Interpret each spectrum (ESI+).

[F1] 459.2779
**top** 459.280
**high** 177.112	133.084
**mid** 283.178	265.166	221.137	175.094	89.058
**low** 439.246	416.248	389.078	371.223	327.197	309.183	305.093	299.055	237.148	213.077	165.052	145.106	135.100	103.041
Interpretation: The ion is C20H43O11+. Retention 158 s.

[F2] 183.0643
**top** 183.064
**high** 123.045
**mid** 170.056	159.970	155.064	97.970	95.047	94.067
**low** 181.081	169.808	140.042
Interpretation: Likely Syringaldehyde, COc1cc(C=O)cc(OC)c1O (C9H10O4, [M+H]+). Retention 158 s.

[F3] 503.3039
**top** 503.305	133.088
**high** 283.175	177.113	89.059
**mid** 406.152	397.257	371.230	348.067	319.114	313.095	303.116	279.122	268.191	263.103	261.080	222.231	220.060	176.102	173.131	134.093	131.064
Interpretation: The ion is C22H47O12+. Retention 158 s.

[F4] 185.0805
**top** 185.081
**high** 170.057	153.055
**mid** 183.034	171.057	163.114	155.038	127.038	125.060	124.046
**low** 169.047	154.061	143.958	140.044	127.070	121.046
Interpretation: Likely formula C9H12O4 ([M+H]+, ion C9H13O4+). Likely class: Phenols. This scan alone may not settle the call. Confidence 0.93. Retention 159 s.
Candidates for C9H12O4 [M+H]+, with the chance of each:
- 3,4,5-Trimethoxyphenol, COc1cc(O)cc(OC)c1OC (0.19)
- 2,3,5-trimethoxyphenol, COc1cc(O)c(OC)c(OC)c1 (0.05)
- ubiquinol-0, COc1c(O)cc(C)c(O)c1OC (0.04)
- 2,4,6-Trimethoxyphenol, COc1cc(OC)c(O)c(OC)c1 (0.04)
- other (0.68)

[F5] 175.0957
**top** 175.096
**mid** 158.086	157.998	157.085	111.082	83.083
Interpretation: The ion is C8H15O4+. Possibly formed in the source. Retention 159 s.

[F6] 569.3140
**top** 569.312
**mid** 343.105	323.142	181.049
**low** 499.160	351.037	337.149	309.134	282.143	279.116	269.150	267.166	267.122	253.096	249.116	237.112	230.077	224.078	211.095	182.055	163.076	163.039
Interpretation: Ion formula probably C24H50NaO13+. This ion alone may not settle the call. Retention 159 s.

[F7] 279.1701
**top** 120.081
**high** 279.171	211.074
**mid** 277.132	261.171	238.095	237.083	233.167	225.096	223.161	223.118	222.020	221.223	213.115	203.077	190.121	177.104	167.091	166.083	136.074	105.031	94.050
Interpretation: Peaks explained: 190.121 C12H16NO+, 120.081 C8H10N+, 94.050 C2H8NO3+. Likely formula C15H22N2O3 ([M+H]+, ion C15H23N2O3+). Retention 160 s.

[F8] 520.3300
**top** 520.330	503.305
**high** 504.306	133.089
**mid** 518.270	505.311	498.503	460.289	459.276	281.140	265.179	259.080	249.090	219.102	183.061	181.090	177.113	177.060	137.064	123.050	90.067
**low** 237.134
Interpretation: The ion is C22H50NO12+. This scan alone may not settle the call. Confidence 0.94. Retention 161 s.

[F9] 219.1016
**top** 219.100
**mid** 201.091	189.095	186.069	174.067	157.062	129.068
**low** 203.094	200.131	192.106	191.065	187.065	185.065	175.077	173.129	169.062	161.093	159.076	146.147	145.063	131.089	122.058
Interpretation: The ion is C13H15O3+. Retention 162 s.

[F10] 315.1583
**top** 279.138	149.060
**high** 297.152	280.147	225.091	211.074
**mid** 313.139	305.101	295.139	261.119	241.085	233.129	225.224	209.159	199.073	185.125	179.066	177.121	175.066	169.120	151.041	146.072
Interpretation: Main product ions: 279.138 C19H19O2+, 241.085 C15H13O3+, 225.091 C15H13O2+, 211.074 C14H11O2+, 149.060 C9H9O2+. Likely formula C19H22O4 ([M+H]+, ion C19H23O4+). Confidence 0.80. Retention 163 s.

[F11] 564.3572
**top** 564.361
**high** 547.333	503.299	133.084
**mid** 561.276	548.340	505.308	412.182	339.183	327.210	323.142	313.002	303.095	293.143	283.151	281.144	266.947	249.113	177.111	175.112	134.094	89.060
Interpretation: The ion is C24H54NO13+. This scan alone may not settle the call. Retention 165 s.

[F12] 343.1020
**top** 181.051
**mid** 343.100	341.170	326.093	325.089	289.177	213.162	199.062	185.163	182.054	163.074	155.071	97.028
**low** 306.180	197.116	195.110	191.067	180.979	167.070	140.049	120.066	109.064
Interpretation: Ion formula probably C15H19O9+. Confidence 0.60. Retention 167 s.

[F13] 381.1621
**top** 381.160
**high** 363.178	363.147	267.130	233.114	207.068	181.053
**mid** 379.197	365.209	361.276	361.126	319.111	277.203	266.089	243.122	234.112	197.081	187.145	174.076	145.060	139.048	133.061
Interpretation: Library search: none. Formula: undetermined. Small ions: 145.060 C5H9N2O3+. Retention 168 s.

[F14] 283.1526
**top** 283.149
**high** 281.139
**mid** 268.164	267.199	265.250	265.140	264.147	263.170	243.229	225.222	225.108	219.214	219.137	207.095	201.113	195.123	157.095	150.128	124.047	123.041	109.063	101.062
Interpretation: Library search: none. Formula: undetermined. Neutral losses: CH2O2 + H2O to 219.137. Small ions: 150.128 C10H16N+. Retention 169 s.

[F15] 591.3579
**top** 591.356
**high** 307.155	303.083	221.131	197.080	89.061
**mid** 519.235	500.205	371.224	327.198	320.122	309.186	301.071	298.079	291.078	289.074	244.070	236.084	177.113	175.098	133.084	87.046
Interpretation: Ion formula probably C26H55O14+. This scan alone may not settle the call. Retention 169 s.

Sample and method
Source: Homo sapiens
MS platform: maXis
Preparation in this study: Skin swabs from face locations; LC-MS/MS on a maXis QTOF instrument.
Sample metadata: time: day 1, 24 hours after first use; material: facial skin swab; treatment: Colgate facial cleanser
Dataset: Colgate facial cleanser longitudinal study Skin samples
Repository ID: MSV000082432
